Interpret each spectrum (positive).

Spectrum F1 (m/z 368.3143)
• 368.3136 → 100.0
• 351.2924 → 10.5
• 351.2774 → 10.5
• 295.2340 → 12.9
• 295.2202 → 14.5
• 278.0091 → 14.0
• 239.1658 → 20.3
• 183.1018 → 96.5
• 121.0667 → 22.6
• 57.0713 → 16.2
Candidate ion formulas, none certain: C22H42NO3+ (score 0.41, explains 44%). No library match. RT = 143 s

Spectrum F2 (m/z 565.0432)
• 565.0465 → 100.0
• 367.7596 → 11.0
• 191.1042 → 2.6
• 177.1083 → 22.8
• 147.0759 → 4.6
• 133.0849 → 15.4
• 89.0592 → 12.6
Small ions: 147.0759 C5H11N2O3+, 89.0592 C4H9O2+. Possible markers: 89.0592 (polyethylene glycol unit). No formula scored well. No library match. RT = 149 s

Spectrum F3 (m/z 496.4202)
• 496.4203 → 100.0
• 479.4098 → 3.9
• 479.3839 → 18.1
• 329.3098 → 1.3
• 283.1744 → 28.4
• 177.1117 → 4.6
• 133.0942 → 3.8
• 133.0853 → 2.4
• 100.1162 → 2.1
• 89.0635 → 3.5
Ion C26H58NO7+, likely [M+NH4]+ of C26H54O7; structure open. This scan alone may not settle the call. RT = 152 s.
Structure candidates for C26H54O7 [M+NH4]+, most likely first: 3,6,9,12,15,18-Hexaoxadotriacontan-1-ol, CCCCCCCCCCCCCCOCCOCCOCCOCCOCCOCCO, p=0.37; not listed, p=0.63
Peak assignments: m/z 496.4203 C26H58NO7+ precursor; m/z 283.1744 C12H27O7+

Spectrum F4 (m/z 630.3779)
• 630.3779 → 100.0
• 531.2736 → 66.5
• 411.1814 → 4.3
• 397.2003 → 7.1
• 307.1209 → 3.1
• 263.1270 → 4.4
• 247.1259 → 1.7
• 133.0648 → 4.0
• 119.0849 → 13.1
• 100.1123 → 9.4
Candidate ion formulas, none certain: C39H52NO6+ (score 0.52, explains 89%); C32H57NO9P+ (score 0.11, explains 95%). If C39H52NO6+: fragment formulas: 531.2736 C33H39O6+, 411.1814 C24H27O6+, 397.2003 C24H29O5+, 263.1270 C15H19O4+, 133.0648 C9H9O+, 119.0849 C9H11+, 100.1123 C6H14N+. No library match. RT = 157 s

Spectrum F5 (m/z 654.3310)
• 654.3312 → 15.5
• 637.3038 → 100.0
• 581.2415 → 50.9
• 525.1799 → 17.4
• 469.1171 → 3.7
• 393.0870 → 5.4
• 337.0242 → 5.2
Tentatively CC(C)(C)c1ccc(OP2(=O)OCC3(CO2)COP(=O)(Oc2ccc(C(C)(C)C)cc2C(C)(C)C)OC3)c(C(C)(C)C)c1 (C33H50O8P2, [M+NH4]+). RT = 159 s.
Structure candidates for C33H50O8P2 [M+NH4]+, most likely first: CC(C)(C)c1ccc(OP2(=O)OCC3(CO2)COP(=O)(Oc2ccc(C(C)(C)C)cc2C(C)(C)C)OC3)c(C(C)(C)C)c1, p=0.63; not listed, p=0.37
Peak assignments: m/z 654.3312 C33H54NO8P2+ precursor; m/z 637.3038 C33H51O8P2+ (NH3 lost); m/z 581.2415 C29H43O8P2+ (C4H11N lost); m/z 525.1799 C25H35O8P2+ (C8H19N lost); m/z 393.0870 C15H23O8P2+; m/z 337.0242 C11H15O8P2+

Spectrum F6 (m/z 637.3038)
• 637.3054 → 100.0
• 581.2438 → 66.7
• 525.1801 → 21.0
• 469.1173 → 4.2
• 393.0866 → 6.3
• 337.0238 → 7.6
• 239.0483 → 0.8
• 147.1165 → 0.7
Ion formula probably C33H51O8P2+. This ion alone may not settle the call. RT = 162 s.
Peak assignments: m/z 637.3054 C33H51O8P2+ precursor; m/z 581.2438 C29H43O8P2+ (C4H8 lost); m/z 525.1801 C25H35O8P2+ (C8H16 lost); m/z 469.1173 C21H27O8P2+ (C12H24 lost); m/z 393.0866 C15H23O8P2+; m/z 337.0238 C11H15O8P2+

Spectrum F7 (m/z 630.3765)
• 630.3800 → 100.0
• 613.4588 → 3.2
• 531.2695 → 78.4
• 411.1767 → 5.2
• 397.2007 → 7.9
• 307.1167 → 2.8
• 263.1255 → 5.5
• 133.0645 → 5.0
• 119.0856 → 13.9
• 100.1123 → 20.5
Small ions: 119.0856 C9H11+, 100.1123 C6H14N+. No formula scored well. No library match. RT = 182 s

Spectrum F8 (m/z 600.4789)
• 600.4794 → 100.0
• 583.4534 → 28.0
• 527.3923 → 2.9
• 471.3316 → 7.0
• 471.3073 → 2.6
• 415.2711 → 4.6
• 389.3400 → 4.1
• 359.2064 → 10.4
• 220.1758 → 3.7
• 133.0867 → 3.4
Losses from the precursor: NH3 to 583.4534. Small ions: 133.0867 C6H13O3+. No formula scored well. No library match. RT = 197 s

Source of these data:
Organism: Rattus norvegicus
Study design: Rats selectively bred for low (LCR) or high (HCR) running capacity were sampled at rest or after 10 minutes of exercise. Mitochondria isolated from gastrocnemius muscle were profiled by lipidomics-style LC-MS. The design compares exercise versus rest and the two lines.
Sample: strain: high capacity runner (HCR); treatment: rest (no exercise); material: isolated skeletal muscle mitochondria (gastrocnemius); method: positive mode
Data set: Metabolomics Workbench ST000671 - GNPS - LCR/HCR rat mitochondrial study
